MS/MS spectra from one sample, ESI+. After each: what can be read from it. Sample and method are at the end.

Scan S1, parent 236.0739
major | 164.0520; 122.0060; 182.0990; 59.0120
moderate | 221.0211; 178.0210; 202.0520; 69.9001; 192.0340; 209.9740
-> Ion C12H14NO2S+, likely [M+H]+ of C12H13NO2S; structure open. Much of the strong signal is not assigned to this ion. Elutes at 59.8 min.

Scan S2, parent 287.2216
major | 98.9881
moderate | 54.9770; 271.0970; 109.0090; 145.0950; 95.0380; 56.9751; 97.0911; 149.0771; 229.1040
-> Best ion formula, uncertain: C16H31O4+. Much of the strong signal is not assigned to this ion. Elutes at 59.8 min.

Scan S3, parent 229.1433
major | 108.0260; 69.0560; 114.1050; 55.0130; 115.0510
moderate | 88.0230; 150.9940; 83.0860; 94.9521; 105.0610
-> Best ion formula, uncertain: C12H21O4+. Elutes at 59.8 min.

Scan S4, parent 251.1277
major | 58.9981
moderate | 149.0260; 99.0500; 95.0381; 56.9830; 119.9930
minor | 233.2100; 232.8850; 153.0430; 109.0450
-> Composition C14H19O4+; not identified further. A better scan would help confirm this. Much of the strong signal is not assigned to this ion. Elutes at 59.8 min.

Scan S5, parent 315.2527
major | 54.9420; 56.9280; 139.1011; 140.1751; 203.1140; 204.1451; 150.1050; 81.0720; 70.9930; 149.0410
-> Best ion formula, uncertain: C18H35O4+. A better scan would help confirm this. Much of the strong signal is not assigned to this ion. Elutes at 59.8 min.

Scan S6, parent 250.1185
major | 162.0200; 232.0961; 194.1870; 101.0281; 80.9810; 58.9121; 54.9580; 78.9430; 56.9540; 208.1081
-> Neutral losses: C2H2O to 208.1081. Elutes at 59.8 min.

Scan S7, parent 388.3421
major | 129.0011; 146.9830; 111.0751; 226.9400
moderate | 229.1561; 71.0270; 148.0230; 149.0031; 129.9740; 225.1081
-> Best ion formula, uncertain: C22H46NO4+. Much of the strong signal is not assigned to this ion. Elutes at 59.8 min.

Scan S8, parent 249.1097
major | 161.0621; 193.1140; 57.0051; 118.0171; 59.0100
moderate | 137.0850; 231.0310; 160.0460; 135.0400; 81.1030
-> Best ion formula, uncertain: C12H18NaO4+. A better scan would help confirm this. Much of the strong signal is not assigned to this ion. Elutes at 59.8 min.

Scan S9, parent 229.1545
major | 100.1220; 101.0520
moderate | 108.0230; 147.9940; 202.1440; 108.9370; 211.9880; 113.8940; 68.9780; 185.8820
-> Best ion formula, uncertain: C11H21N2O3+. A better scan would help confirm this. Much of the strong signal is not assigned to this ion. Elutes at 59.8 min.

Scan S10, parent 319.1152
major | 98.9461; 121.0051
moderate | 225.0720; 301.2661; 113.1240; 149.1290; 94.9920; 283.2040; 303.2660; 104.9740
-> Best ion formula, uncertain: C15H20NaO6+. Much of the strong signal is not assigned to this ion. Elutes at 59.8 min.

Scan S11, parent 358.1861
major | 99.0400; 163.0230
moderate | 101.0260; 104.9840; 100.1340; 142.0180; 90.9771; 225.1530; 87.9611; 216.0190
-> Best ion formula, uncertain: C17H28NO7+. Much of the strong signal is not assigned to this ion. Elutes at 59.8 min.

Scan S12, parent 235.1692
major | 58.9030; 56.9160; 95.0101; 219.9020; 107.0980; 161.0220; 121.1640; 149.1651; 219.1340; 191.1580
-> Best ion formula, uncertain: C15H23O2+. Much of the strong signal is not assigned to this ion. Elutes at 59.8 min.

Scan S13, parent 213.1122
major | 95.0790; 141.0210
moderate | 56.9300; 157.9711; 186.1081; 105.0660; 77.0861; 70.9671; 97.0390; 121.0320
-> Best ion formula, uncertain: C11H17O4+. Another ion of the same compound would help confirm this. Much of the strong signal is not assigned to this ion. Elutes at 59.8 min.

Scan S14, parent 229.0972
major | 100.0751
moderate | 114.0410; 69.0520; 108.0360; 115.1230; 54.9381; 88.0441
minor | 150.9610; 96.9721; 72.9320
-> Best ion formula, uncertain: C13H13N2O2+. Elutes at 59.8 min.

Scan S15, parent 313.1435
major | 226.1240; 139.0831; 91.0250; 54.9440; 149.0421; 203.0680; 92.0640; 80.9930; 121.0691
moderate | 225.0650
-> Unknown. Elutes at 59.8 min.

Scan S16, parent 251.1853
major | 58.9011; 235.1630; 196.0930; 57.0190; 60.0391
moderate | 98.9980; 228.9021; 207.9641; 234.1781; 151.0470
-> Best ion formula, uncertain: C12H27O5+. Another ion of the same compound would help confirm this. Much of the strong signal is not assigned to this ion. Elutes at 59.8 min.

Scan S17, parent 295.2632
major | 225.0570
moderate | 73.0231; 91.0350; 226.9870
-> Best ion formula, uncertain: C19H35O2+. Much of the strong signal is not assigned to this ion. Elutes at 59.8 min.

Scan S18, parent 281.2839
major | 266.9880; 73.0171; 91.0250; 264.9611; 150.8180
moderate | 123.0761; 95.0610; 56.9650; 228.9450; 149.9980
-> Unknown. Elutes at 59.8 min.

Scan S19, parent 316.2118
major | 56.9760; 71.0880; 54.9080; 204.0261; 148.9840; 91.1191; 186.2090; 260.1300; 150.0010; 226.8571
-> Best ion formula, uncertain: C16H30NO5+. Much of the strong signal is not assigned to this ion. Elutes at 59.8 min.

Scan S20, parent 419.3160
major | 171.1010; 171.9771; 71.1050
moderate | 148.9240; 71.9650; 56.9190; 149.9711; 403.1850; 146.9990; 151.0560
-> Unassigned. Elutes at 59.8 min.

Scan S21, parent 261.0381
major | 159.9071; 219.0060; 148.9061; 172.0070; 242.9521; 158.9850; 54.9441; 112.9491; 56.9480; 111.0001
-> No confident match or formula. Elutes at 59.8 min.

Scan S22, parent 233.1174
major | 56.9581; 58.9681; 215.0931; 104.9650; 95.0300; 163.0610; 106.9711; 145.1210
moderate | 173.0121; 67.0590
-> Best ion formula, uncertain: C14H17O3+. Another ion of the same compound would help confirm this. Much of the strong signal is not assigned to this ion. Elutes at 59.8 min.

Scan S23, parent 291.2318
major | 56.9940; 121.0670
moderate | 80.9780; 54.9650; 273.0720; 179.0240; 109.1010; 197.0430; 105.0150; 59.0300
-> Best ion formula, uncertain: C19H31O2+. Much of the strong signal is not assigned to this ion. Elutes at 59.8 min.

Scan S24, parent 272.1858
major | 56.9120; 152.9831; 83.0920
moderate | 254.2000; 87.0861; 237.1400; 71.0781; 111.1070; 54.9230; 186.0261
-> Best ion formula, uncertain: C14H26NO4+. Much of the strong signal is not assigned to this ion. Elutes at 59.8 min.

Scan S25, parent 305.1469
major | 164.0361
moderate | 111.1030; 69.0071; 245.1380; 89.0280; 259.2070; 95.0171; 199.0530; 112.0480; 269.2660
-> Best ion formula, uncertain: C14H22N2NaO4+. A better scan would help confirm this. Elutes at 59.8 min.

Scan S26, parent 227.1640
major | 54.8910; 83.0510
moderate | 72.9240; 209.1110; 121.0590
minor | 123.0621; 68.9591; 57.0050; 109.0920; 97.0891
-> Composition C13H23O3+; not identified further. A better scan would help confirm this. Much of the strong signal is not assigned to this ion. Elutes at 59.9 min.

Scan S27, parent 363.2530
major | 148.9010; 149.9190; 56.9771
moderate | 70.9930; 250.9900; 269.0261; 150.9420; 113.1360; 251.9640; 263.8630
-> Best ion formula, uncertain: C22H35O4+. Much of the strong signal is not assigned to this ion. Elutes at 59.9 min.

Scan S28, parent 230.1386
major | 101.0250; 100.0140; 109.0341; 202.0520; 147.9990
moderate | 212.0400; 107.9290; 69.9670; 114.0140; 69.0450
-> Best ion formula, uncertain: C11H20NO4+. Elutes at 59.9 min.

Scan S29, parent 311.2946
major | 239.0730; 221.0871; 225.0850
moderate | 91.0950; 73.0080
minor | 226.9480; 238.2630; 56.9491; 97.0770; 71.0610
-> Best ion formula, uncertain: C20H39O2+. Much of the strong signal is not assigned to this ion. Elutes at 59.9 min.

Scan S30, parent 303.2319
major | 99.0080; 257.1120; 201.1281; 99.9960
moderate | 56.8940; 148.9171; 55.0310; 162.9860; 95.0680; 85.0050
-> Best ion formula, uncertain: C20H31O2+. Much of the strong signal is not assigned to this ion. Elutes at 59.9 min.

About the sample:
Sample origin: Homo sapiens
MS platform: Orbitrap Eclipse
Study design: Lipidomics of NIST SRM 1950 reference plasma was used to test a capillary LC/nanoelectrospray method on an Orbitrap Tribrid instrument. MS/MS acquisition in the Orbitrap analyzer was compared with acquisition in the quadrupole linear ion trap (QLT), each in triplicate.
Method: MS/MS in quadrupole linear ion trap
Material: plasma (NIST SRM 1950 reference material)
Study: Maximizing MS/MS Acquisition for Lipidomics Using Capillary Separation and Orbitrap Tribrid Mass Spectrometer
Tags: lipidomics, nanoLC, tribrid instrument
